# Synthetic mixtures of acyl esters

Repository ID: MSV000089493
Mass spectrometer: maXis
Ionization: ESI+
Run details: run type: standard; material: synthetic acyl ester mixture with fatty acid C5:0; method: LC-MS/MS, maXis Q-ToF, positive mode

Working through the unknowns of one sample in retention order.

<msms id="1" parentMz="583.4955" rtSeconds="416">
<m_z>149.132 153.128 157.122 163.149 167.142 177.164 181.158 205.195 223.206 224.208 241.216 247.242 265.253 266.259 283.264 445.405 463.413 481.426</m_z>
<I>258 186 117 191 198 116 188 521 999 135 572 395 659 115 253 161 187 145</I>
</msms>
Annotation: Small ions: 157.122 C9H17O2+, 153.128 C10H17O+, 149.132 C11H17+.

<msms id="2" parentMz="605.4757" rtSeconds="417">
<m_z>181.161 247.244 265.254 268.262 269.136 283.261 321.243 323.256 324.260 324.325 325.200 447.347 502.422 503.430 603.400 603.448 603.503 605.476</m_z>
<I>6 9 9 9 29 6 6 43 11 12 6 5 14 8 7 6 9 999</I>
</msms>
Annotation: Best ion formula, uncertain: C35H66NaO6+. A better scan would help confirm this.
Peak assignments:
605.476 = C35H66NaO6+ precursor
503.430 = C29H59O6+
325.200 = C18H29O5+
321.243 = C20H33O3+
269.136 = C12H22NaO5+

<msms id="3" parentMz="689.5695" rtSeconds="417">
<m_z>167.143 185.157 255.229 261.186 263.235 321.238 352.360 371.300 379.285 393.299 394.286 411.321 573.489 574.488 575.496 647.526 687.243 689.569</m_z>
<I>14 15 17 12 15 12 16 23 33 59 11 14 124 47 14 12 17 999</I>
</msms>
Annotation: Ion C43H77O6+, likely [M+H]+ of C43H76O6; structure open. A better scan would help confirm this.
Peak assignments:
689.569 = C43H77O6+ precursor
647.526 = C40H71O6+ loss of C3H6
573.489 = C37H65O4+
393.299 = C24H41O4+
379.285 = C23H39O4+
263.235 = C18H31O+
167.143 = C11H19O+

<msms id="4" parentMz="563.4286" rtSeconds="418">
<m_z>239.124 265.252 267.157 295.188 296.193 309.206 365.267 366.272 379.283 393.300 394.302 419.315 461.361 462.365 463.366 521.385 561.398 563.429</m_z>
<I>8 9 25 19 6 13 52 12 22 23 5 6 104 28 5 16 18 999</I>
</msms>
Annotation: Best ion formula, uncertain: C32H60NaO6+. A better scan would help confirm this.
Peak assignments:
563.429 = C32H60NaO6+ precursor
393.300 = C24H41O4+
365.267 = C22H37O4+
309.206 = C18H29O4+
295.188 = C15H28NaO4+
265.252 = C18H33O+
239.124 = C11H20NaO4+

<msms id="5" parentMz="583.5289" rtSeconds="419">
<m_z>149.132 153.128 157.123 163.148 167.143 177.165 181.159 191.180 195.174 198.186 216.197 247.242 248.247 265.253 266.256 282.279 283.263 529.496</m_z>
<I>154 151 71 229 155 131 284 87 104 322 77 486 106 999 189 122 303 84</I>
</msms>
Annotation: Ion formula C36H71O5+; adduct and structure open.

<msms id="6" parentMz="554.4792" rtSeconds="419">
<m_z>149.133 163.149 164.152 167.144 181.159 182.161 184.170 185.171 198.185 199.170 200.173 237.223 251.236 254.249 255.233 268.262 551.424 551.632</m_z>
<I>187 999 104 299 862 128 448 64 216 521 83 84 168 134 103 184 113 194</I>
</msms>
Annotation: Best ion formula, uncertain: C33H64NO5+.
Peak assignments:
268.262 = C17H34NO+
251.236 = C17H31O+
199.170 = C12H23O2+
198.185 = C12H24NO+
184.170 = C11H22NO+
181.159 = C12H21O+
163.149 = C12H19+
Possible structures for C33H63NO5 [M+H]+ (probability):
0.06 2-(7-nonadecanoyloxydodecanoylamino)acetic acid, CCCCCCCCCCCCCCCCCCC(=O)OC(CCCCC)CCCCCC(=O)NCC(=O)O
0.06 Topostin B-553, CCCCCCCCCCCCCC(CC(=O)NCC(=O)O)OC(=O)CCCCCCCCCCCC(C)C
0.04 2-(9-tetradecanoyloxyheptadecanoylamino)acetic acid, CCCCCCCCCCCCCC(=O)OC(CCCCCCCC)CCCCCCCC(=O)NCC(=O)O
0.84 not listed

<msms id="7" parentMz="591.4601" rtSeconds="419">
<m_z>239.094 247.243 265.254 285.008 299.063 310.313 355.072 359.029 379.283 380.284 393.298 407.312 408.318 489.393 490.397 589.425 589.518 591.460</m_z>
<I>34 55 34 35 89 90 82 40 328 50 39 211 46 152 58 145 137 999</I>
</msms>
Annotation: No confident match or formula.

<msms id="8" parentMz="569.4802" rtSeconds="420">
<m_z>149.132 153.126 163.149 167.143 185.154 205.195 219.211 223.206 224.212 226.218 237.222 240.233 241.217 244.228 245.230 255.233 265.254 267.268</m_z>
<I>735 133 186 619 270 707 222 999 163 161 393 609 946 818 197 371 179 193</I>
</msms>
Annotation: Ion C34H65O6+, likely [M+H]+ of C34H64O6; structure open. Likely class: Fatty Acyls.
Peak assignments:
267.268 = C18H35O+
241.217 = C15H29O2+
223.206 = C15H27O+
219.211 = C16H27+
205.195 = C15H25+
185.154 = C11H21O2+
167.143 = C11H19O+
153.126 = C10H17O+
149.132 = C11H17+

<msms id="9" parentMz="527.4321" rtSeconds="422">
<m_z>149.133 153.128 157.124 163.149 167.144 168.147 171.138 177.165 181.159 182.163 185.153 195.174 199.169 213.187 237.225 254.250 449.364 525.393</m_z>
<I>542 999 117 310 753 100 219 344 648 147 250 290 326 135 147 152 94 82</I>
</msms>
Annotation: Ion C31H59O6+, likely [M+H]+ of C31H58O6; structure open.

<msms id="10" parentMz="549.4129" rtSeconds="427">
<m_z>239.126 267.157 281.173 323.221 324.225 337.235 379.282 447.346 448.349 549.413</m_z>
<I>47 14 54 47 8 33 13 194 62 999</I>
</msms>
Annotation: Best ion formula, uncertain: C31H58NaO6+.
Peak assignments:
549.413 = C31H58NaO6+ precursor
323.221 = C19H31O4+
267.157 = C13H24NaO4+

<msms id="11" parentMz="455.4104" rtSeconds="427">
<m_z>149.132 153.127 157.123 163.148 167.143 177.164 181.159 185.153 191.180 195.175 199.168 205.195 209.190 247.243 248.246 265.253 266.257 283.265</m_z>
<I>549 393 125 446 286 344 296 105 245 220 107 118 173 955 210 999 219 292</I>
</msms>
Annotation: Ion C28H55O4+, likely [M+H]+ of C28H54O4; structure open. Likely class: Fatty Acyls.
Peak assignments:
265.253 = C18H33O+
209.190 = C14H25O+
205.195 = C15H25+
199.168 = C12H23O2+
195.175 = C13H23O+
191.180 = C14H23+
185.153 = C11H21O2+
181.159 = C12H21O+
177.164 = C13H21+
167.143 = C11H19O+
163.148 = C12H19+
153.127 = C10H17O+
149.132 = C11H17+
Possible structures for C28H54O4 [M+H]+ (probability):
0.13 2-hexanoyloxydocosanoic acid, CCCCCCCCCCCCCCCCCCCCC(OC(=O)CCCCC)C(=O)O
0.03 2-tetradecanoyloxytetradecanoic acid, CCCCCCCCCCCCCC(=O)OC(CCCCCCCCCCCC)C(=O)O
0.84 not listed

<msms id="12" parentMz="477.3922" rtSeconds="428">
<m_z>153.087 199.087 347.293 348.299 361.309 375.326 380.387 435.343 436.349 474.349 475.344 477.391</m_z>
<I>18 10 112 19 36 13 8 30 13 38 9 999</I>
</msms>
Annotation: Ion formula C28H54NaO4+; adduct and structure open. This ion alone may not settle the call.

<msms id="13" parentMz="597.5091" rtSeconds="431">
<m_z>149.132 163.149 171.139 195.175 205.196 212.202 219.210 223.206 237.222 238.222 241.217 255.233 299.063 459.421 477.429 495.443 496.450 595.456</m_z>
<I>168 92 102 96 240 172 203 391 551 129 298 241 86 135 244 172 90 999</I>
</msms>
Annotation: Ion C36H69O6+, likely [M+H]+ of C36H68O6; structure open.

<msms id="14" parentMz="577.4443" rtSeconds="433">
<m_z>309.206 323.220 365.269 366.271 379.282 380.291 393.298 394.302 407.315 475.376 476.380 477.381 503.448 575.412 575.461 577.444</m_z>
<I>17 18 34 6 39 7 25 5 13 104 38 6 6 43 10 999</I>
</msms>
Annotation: Best ion formula, uncertain: C33H62NaO6+. A better scan would help confirm this.
Peak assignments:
577.444 = C33H62NaO6+ precursor
407.315 = C25H43O4+
379.282 = C21H40NaO4+
365.269 = C22H37O4+
309.206 = C18H29O4+

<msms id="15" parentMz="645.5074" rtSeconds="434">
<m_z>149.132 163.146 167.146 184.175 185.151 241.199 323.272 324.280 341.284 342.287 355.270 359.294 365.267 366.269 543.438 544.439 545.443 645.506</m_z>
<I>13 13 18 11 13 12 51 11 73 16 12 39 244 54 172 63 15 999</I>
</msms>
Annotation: Best ion formula, uncertain: C40H69O6+.
Peak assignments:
645.506 = C40H69O6+ precursor
543.438 = C35H59O4+
365.267 = C22H37O4+
359.294 = C24H39O2+
341.284 = C24H37O+
323.272 = C24H35+
149.132 = C11H17+

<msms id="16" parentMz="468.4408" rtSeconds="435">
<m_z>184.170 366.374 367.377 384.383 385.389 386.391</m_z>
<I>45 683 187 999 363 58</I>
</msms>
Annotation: Best ion formula, uncertain: C29H58NO3+.
Peak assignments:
384.383 = C24H50NO2+ loss of C5H8O
366.374 = C24H48NO+
184.170 = C11H22NO+

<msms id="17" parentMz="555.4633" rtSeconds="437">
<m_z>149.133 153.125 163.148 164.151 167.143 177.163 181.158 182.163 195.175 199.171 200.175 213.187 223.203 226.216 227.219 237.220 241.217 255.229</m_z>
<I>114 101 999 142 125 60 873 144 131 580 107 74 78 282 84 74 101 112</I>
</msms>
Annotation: Best ion formula, uncertain: C33H63O6+.
Peak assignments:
241.217 = C15H29O2+
237.220 = C16H29O+
195.175 = C13H23O+
181.158 = C12H21O+
177.163 = C13H21+
167.143 = C11H19O+
163.148 = C12H19+

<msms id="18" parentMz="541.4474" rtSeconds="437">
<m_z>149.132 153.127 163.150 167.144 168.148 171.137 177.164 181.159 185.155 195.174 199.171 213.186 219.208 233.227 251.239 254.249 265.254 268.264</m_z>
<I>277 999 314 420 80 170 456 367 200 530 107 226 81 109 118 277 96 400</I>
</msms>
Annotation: Ion C32H61O6+, likely [M+H]+ of C32H60O6; structure open. Likely class: Fatty Acyls.
Peak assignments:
233.227 = C17H29+
195.174 = C13H23O+
181.159 = C12H21O+
177.164 = C13H21+
171.137 = C10H19O2+
167.144 = C11H19O+
153.127 = C10H17O+
149.132 = C11H17+
Possible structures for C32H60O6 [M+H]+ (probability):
0.43 2-(8-carboxyoctanoyloxy)tricosanoic acid, CCCCCCCCCCCCCCCCCCCCCC(OC(=O)CCCCCCCC(=O)O)C(=O)O
0.04 12-(1-octadecanoyloxyethoxy)-12-oxododecanoic acid, CCCCCCCCCCCCCCCCCC(=O)OC(C)OC(=O)CCCCCCCCCCC(=O)O
0.53 not listed

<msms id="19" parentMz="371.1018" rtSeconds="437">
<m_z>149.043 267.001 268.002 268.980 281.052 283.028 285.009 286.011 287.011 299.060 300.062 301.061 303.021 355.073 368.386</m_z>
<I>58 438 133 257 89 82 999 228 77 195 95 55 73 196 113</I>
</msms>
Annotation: Reads as siloxane background ion.

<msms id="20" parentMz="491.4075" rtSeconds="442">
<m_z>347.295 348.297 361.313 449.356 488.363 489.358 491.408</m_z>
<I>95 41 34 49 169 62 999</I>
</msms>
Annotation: Ion formula C29H56NaO4+; adduct and structure open. This ion alone may not settle the call.

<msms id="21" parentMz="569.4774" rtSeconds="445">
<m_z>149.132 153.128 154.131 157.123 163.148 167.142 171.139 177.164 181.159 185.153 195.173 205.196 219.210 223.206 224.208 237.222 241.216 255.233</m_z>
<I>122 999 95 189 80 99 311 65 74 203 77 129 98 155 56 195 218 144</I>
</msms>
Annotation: Ion C34H65O6+, likely [M+H]+ of C34H64O6; structure open. Likely class: Fatty Acyls.
Peak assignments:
241.216 = C15H29O2+
223.206 = C15H27O+
219.210 = C16H27+
195.173 = C13H23O+
185.153 = C11H21O2+
181.159 = C12H21O+
177.164 = C13H21+
167.142 = C11H19O+
163.148 = C12H19+
157.123 = C9H17O2+
153.128 = C10H17O+
149.132 = C11H17+

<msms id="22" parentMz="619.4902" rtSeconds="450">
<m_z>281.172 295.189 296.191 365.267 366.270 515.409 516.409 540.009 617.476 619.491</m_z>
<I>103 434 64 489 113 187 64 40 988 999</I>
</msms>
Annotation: Ion formula C36H68NaO6+; adduct and structure open. This ion alone may not settle the call.

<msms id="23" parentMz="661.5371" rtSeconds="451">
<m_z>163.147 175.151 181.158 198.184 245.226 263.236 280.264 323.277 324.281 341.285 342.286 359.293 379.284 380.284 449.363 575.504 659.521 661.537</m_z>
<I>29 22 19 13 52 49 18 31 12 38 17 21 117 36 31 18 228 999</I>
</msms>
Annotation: Best ion formula, uncertain: C39H74NaO6+.

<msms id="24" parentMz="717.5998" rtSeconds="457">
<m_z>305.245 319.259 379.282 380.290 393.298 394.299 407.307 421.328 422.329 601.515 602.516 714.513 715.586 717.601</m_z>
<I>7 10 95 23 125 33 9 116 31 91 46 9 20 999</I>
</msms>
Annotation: Best ion formula, uncertain: C43H82NaO6+.
Peak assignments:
717.601 = C43H82NaO6+ precursor
601.515 = C37H70NaO4+
421.328 = C24H46NaO4+
319.259 = C19H36NaO2+
305.245 = C18H34NaO2+

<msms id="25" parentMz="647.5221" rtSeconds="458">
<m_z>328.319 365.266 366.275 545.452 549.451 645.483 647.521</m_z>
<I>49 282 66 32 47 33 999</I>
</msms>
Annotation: Best ion formula, uncertain: C38H72NaO6+.
Peak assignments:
647.521 = C38H72NaO6+ precursor
549.451 = C34H61O5+ loss of C4H11NaO
545.452 = C33H62NaO4+
365.266 = C20H38NaO4+
